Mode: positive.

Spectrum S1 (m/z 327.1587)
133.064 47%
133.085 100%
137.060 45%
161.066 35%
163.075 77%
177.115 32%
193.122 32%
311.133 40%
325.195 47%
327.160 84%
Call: Ion C20H23O4+, likely [M+H]+ of C20H22O4; structure open. Observed at 180 s.

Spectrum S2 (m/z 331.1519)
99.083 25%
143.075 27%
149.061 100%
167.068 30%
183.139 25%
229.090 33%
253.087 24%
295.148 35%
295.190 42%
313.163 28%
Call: No annotation. Observed at 213 s.

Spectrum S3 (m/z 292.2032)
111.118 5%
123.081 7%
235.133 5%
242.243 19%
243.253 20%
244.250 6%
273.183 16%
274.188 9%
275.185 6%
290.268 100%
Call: Tentative composition C21H26N+. The call may need more than this one scan. Much of the strong signal is not assigned to this ion. Observed at 287 s.

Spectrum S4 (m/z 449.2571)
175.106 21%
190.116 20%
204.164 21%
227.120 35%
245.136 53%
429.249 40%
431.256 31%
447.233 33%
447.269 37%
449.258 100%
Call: Neutral losses: HF to 429.249. Observed at 293 s.

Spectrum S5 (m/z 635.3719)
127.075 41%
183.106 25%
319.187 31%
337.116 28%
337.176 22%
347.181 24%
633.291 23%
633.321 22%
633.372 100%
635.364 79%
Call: Unassigned. Observed at 298 s.

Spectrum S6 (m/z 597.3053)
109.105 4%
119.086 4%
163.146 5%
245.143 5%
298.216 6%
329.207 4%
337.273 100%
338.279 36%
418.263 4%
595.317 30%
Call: Tentatively the lipid LPI 18:2 (C27H49O12P, [M+H]+). Observed at 323 s.
Peaks:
  163.146 C12H19+
  329.207 C14H34O6P+
  337.273 C21H37O3+

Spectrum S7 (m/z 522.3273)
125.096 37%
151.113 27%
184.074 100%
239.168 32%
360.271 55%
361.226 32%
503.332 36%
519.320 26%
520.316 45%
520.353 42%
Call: Neutral losses: C6H10O5 to 360.271. Observed at 333 s.

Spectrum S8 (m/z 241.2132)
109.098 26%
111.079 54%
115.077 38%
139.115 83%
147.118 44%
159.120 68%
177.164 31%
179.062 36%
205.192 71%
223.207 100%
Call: Neutral losses: 2 H2O to 205.192. Observed at 346 s.

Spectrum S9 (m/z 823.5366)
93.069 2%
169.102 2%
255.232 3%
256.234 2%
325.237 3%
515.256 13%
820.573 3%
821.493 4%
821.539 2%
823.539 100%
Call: Tentative composition C40H80NaO15+. Another ion of the same compound would help confirm this. Observed at 415 s.

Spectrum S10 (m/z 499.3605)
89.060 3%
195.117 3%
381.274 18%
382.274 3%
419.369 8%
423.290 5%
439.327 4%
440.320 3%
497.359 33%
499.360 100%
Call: Fragments with one fitting formula: 89.060 C4H9O2+. Observed at 476 s.

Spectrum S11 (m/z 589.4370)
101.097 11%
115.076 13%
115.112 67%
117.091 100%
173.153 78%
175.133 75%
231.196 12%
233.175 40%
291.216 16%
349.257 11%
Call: Fragments with one fitting formula: 115.076 C6H11O2+, 101.097 C6H13O+. Observed at 527 s.

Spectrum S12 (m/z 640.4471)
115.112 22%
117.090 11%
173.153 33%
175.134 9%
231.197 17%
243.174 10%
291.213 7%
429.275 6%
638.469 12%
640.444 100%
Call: Fragments with one fitting formula: 115.112 C7H15O+. Observed at 539 s.

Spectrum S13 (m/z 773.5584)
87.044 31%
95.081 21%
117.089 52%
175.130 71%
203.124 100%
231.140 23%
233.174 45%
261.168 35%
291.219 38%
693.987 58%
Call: Fragments with one fitting formula: 87.044 C4H7O2+. Observed at 545 s.

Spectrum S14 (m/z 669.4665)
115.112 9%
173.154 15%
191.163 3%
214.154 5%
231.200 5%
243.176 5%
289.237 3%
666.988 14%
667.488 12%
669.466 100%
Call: Fragments with one fitting formula: 173.154 C10H21O2+, 115.112 C7H15O+. Observed at 552 s.

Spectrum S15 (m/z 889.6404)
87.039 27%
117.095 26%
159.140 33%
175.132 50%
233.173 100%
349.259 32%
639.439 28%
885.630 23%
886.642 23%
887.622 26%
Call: Composition C45H93O16+; not identified further. This scan alone may not settle the call. Observed at 557 s.

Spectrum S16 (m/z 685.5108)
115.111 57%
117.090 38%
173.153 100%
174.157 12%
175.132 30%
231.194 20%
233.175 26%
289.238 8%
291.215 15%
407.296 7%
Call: Candidate ion formulas, none certain: C36H69N4O8+ 0.11. Observed at 560 s.

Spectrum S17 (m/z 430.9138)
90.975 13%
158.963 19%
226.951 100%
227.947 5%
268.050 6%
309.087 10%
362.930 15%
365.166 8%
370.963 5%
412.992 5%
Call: Reads as inorganic or metal-containing ion. Observed at 596 s.

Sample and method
Sample origin: Homo sapiens
Instrument: maXis
Preparation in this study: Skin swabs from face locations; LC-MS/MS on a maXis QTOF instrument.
Treatment: Colgate facial cleanser
Time: day 1, 4 hours after first use
Material: facial skin swab
Title: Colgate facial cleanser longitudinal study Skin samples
